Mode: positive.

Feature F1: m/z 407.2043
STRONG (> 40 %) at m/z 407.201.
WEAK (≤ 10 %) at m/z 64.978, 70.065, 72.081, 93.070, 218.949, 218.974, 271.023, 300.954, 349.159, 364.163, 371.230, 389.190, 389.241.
By mass alone: 93.070 C7H9+, 72.081 C4H10N+, 70.065 C4H8N+. Often a marker: 70.065 (proline immonium); isomers are possible. tR 5.7 min. Collision energy 40.

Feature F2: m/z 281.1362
STRONG (> 40 %) at m/z 281.136 [precursor].
WEAK (≤ 10 %) at m/z 69.071 [C5H9+], 81.070 [C6H9+], 93.070 [C7H9+], 95.086 [C7H11+], 105.070 [C8H9+], 109.101 [C8H13+], 131.086 [C10H11+], 214.806, 214.832, 249.111 [C12H18NaO4+ (CH4O lost)], 249.147, 263.092, 263.127 [C13H20NaO4+ (H2O lost)].
Tentative composition C13H22NaO5+. The call may need more than this one scan. The spectrum may be mixed. tR 5.8 min. Collision energy 40.

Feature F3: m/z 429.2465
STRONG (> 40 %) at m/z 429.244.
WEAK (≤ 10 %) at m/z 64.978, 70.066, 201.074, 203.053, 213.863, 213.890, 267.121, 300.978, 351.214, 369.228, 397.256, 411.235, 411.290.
Precursor loses C2H4O2 to 369.228. By mass alone: 70.066 C4H8N+. tR 5.7 min. Collision energy 40.

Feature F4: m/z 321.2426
STRONG (> 40 %) at m/z 81.070 [C6H9+], 83.050 [C5H7O+], 93.070 [C7H9+], 95.050 [C6H7O+], 95.086 [C7H11+], 109.065 [C7H9O+], 109.101 [C8H13+], 121.101 [C9H13+], 123.117 [C9H15+], 289.141, 303.232 [C20H31O2+ (H2O lost)].
MEDIUM (10–40 %) at m/z 55.055 [C4H7+], 107.086 [C8H11+], 111.081 [C7H11O+].
Likely formula C20H32O3 ([M+H]+, ion C20H33O3+). The spectrum may be mixed. tR 5.8 min. Collision energy 40.

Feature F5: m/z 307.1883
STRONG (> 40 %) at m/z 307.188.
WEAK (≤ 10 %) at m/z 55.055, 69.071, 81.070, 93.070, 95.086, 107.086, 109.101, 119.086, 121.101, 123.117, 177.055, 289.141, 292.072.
By mass alone: 123.117 C9H15+, 121.101 C9H13+, 109.101 C8H13+, 107.086 C8H11+, 95.086 C7H11+, 93.070 C7H9+, 81.070 C6H9+, 69.071 C5H9+, 55.055 C4H7+. The spectrum may be mixed. tR 5.8 min. Collision energy 40.

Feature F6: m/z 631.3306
STRONG (> 40 %) at m/z 631.331 [precursor].
MEDIUM (10–40 %) at m/z 289.053 [C9H14NaO9+], 365.267 [C20H38NaO4+], 383.277 [C20H40NaO5+], 587.339.
WEAK (≤ 10 %) at m/z 64.921, 203.054, 245.064 [C8H14NaO7+], 300.971, 347.257 [C20H36NaO3+], 356.188, 545.328, 569.330 [C28H50NaO10+ (CH2O3 lost)], 613.320 [C29H50NaO12+ (H2O lost)].
Likely formula C29H52O13 ([M+Na]+, ion C29H52NaO13+). tR 5.8 min. Collision energy 40.

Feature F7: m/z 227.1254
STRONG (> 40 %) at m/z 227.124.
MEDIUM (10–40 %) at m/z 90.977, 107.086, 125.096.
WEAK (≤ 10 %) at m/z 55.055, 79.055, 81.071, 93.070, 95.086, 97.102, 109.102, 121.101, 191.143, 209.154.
By mass alone: 97.102 C7H13+, 55.055 C4H7+. The spectrum may be mixed. tR 5.7 min. Collision energy 40.

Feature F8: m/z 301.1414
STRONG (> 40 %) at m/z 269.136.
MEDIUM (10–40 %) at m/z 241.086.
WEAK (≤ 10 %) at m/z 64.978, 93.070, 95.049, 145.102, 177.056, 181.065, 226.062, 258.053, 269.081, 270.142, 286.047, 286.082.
Tentative composition C16H22NaO4+. A better scan would help confirm this. The spectrum may be mixed. tR 5.7 min. Collision energy 40.

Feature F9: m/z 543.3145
STRONG (> 40 %) at m/z 543.317 [precursor].
MEDIUM (10–40 %) at m/z 343.173 [C15H28NaO7+], 363.251 [C20H36NaO4+], 381.261 [C20H38NaO5+].
WEAK (≤ 10 %) at m/z 64.978, 185.044 [C6H10NaO5+], 203.053 [C6H12NaO6+], 209.117 [C12H17O3+], 215.855, 215.881, 223.131 [C11H20NaO3+], 300.960, 357.189 [C16H30NaO7+], 409.113.
Likely formula C26H48O10 ([M+Na]+, ion C26H48NaO10+). tR 5.7 min. Collision energy 40.

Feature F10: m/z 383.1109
STRONG (> 40 %) at m/z 351.086 [C20H15O6+ (CH4O lost)], 383.113 [precursor].
MEDIUM (10–40 %) at m/z 64.978, 214.820, 229.074, 305.081 [C19H13O4+ (C2H6O3 lost)], 308.068 [C18H12O5+•].
WEAK (≤ 10 %) at m/z 81.070 [C6H9+], 234.067, 262.061, 277.084, 323.089, 352.089, 365.191.
Tentative composition C21H19O7+. The spectrum may be mixed. tR 5.8 min. Collision energy 40.

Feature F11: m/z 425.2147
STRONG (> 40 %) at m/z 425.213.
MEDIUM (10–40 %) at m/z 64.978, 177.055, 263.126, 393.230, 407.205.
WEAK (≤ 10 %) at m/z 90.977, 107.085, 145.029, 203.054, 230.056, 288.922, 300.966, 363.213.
Precursor loses H2O to 407.205. By mass alone: 107.085 C8H11+. The spectrum may be mixed. tR 5.7 min. Collision energy 40.

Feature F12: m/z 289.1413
STRONG (> 40 %) at m/z 289.141 [precursor].
MEDIUM (10–40 %) at m/z 90.977.
WEAK (≤ 10 %) at m/z 69.071 [C5H9+], 81.070 [C6H9+], 93.070 [C7H9+], 95.086 [C7H11+], 107.086 [C8H11+], 119.086 [C9H11+], 147.117 [C11H15+], 217.122 [C14H17O2+ (CH5NaO2 lost)], 220.935, 235.133 [C14H19O3+ (CH3NaO lost)], 271.130 [C15H20NaO3+ (H2O lost)], 272.200.
Likely formula C15H22O4 ([M+Na]+, ion C15H22NaO4+). The spectrum may be mixed. tR 5.7 min. Collision energy 40.

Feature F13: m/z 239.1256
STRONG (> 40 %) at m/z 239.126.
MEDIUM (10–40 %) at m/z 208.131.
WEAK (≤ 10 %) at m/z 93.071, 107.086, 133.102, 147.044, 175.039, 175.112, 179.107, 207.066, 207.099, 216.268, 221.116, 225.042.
Composition C11H20NaO4+; not identified further. Another ion of the same compound would help confirm this. tR 5.7 min. Collision energy 40.

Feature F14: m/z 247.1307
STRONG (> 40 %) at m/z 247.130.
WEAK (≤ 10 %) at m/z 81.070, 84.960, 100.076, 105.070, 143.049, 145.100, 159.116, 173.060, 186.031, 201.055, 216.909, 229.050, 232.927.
Tentative composition C13H20NaO3+. tR 5.8 min. Collision energy 40.

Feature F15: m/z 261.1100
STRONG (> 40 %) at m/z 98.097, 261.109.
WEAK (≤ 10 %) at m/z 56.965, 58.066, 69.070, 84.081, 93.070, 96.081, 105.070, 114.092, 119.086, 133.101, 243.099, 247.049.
By mass alone: 114.092 C6H12NO+, 98.097 C6H12N+. tR 5.8 min. Collision energy 40.

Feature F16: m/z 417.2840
STRONG (> 40 %) at m/z 417.281 [precursor].
MEDIUM (10–40 %) at m/z 167.070 [C9H11O3+].
WEAK (≤ 10 %) at m/z 107.050 [C7H7O+], 117.070 [C9H9+], 145.065 [C10H9O+], 168.074, 173.060, 181.050, 191.070, 215.929, 233.081, 235.097, 387.144, 399.264.
Tentative composition C20H42NaO7+. Another ion of the same compound would help confirm this. tR 5.8 min. Collision energy 40.

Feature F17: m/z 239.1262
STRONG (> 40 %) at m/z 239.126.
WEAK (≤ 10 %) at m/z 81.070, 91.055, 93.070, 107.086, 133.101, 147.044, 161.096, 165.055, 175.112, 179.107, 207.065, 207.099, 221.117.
Precursor loses H2O to 221.117, C2H4O2 to 179.107. By mass alone: 133.101 C10H13+, 107.086 C8H11+, 93.070 C7H9+, 91.055 C7H7+, 81.070 C6H9+. Often a marker: 91.055 (benzyl or tropylium); isomers are possible. tR 5.7 min. Collision energy 40.

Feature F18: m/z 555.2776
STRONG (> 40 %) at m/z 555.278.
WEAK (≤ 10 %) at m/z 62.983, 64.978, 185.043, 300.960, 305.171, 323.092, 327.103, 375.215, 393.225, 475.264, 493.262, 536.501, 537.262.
Tentative composition C26H44NaO11+. tR 5.7 min. Collision energy 40.

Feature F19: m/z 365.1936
STRONG (> 40 %) at m/z 365.194 [precursor].
WEAK (≤ 10 %) at m/z 64.978, 98.976, 104.993, 169.120 [C8H18NaO2+], 177.055 [C10H9O3+], 185.043 [C6H10NaO5+], 203.053 [C6H12NaO6+], 219.019, 219.100 [C11H16NaO3+], 300.970, 333.078, 333.166, 347.182 [C18H28NaO5+ (H2O lost)].
Tentative composition C18H30NaO6+. tR 5.7 min. Collision energy 40.

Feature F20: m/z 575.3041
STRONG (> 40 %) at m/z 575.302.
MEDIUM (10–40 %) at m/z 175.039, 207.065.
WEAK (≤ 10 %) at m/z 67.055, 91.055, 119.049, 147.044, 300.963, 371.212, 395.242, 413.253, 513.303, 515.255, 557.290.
Precursor loses C6H10O5 to 413.253, C6H12O6 to 395.242. By mass alone: 91.055 C7H7+, 67.055 C5H7+. Often a marker: 91.055 (benzyl or tropylium); isomers are possible. Candidate ion formulas, none certain: C32H47O7S+ 0.35. tR 5.7 min. Collision energy 40.

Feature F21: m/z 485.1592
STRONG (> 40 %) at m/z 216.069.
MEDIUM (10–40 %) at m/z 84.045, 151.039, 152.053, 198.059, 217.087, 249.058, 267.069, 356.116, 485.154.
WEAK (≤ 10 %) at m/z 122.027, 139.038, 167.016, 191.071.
By mass alone: 84.045 C4H6NO+. Often a marker: 84.045 (glutamate or glutamine fragment); isomers are possible. Candidate ion formulas, none certain: C21H29N2O9S+ 0.27. tR 5.7 min. Collision energy 40.

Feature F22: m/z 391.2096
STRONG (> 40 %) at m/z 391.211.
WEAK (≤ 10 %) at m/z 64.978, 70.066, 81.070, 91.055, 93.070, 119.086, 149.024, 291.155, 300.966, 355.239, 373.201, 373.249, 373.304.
Precursor loses H2O to 373.201. By mass alone: 119.086 C9H11+, 93.070 C7H9+, 91.055 C7H7+, 81.070 C6H9+, 70.066 C4H8N+. Often a marker: 91.055 (benzyl or tropylium), 70.066 (proline immonium); isomers are possible. The spectrum may be mixed. tR 5.7 min. Collision energy 40.

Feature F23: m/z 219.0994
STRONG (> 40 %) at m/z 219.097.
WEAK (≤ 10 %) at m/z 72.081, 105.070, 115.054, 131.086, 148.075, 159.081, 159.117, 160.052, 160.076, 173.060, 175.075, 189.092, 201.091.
By mass alone: 105.070 C8H9+, 72.081 C4H10N+. tR 5.7 min. Collision energy 40.

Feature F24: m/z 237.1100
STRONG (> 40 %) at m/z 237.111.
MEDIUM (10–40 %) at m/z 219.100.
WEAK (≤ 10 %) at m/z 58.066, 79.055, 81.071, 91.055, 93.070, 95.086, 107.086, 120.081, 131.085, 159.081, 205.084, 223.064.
Precursor loses H2O to 219.100, CH4O to 205.084. By mass alone: 120.081 C8H10N+, 107.086 C8H11+, 95.086 C7H11+, 93.070 C7H9+, 81.071 C6H9+, 79.055 C6H7+, 58.066 C3H8N+. Often a marker: 120.081 (phenylalanine immonium); isomers are possible. tR 5.7 min. Collision energy 40.

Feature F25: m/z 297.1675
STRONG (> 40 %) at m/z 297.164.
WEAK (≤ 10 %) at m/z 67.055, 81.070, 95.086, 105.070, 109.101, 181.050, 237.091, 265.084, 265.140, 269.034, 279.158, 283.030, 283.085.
By mass alone: 109.101 C8H13+, 105.070 C8H9+, 95.086 C7H11+, 81.070 C6H9+, 67.055 C5H7+. Candidate ion formulas, none certain: C12H29N2O2S2+ 0.24. The spectrum may be mixed. tR 5.8 min. Collision energy 40.

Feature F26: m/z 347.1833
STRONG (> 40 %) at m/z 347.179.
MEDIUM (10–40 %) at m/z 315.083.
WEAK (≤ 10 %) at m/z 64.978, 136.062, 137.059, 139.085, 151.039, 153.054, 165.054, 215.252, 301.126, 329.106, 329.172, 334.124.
No annotation. The spectrum may be mixed. tR 5.7 min. Collision energy 40.

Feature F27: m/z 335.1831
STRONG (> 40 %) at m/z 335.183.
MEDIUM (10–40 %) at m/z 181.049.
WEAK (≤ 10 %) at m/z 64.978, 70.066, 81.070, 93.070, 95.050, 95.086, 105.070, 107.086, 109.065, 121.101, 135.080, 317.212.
By mass alone: 121.101 C9H13+, 109.065 C7H9O+, 107.086 C8H11+, 105.070 C8H9+, 95.086 C7H11+, 95.050 C6H7O+, 93.070 C7H9+, 81.070 C6H9+, 70.066 C4H8N+. Often a marker: 70.066 (proline immonium); isomers are possible. The spectrum may be mixed. tR 5.7 min. Collision energy 40.

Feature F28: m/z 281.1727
STRONG (> 40 %) at m/z 281.173 [precursor].
WEAK (≤ 10 %) at m/z 55.055 [C4H7+], 69.070 [C5H9+], 81.070 [C6H9+], 83.086 [C6H11+], 93.070 [C7H9+], 95.086 [C7H11+], 107.086 [C8H11+], 109.101 [C8H13+], 249.111, 249.147 [C13H22NaO3+ (CH4O lost)], 263.092, 263.127, 263.164.
Likely formula C14H26O4 ([M+Na]+, ion C14H26NaO4+). A better scan would help confirm this. The spectrum may be mixed. tR 5.7 min. Collision energy 40.
Ranked candidates for C14H26O4 [M+Na]+: Tetradecanedioic acid, O=C(O)CCCCCCCCCCCCC(=O)O (0.08); not listed (0.92)

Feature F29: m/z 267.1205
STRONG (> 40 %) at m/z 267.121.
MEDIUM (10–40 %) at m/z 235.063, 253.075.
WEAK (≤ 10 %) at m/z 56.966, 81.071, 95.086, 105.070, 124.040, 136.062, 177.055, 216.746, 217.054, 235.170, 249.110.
Composition C12H20NaO5+; not identified further. A better scan would help confirm this. The spectrum may be mixed. tR 5.7 min. Collision energy 40.

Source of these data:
Source: Triticum aestivum
MS platform: Thermo Q Exactive HF-X Orbitrap
Strain: Zhengmai 7698
Material: grain
Method: positive polarity, C18
Extract: 80% methanol
This injection: sample source: wheat grains; cultivar: ZM7698
Title: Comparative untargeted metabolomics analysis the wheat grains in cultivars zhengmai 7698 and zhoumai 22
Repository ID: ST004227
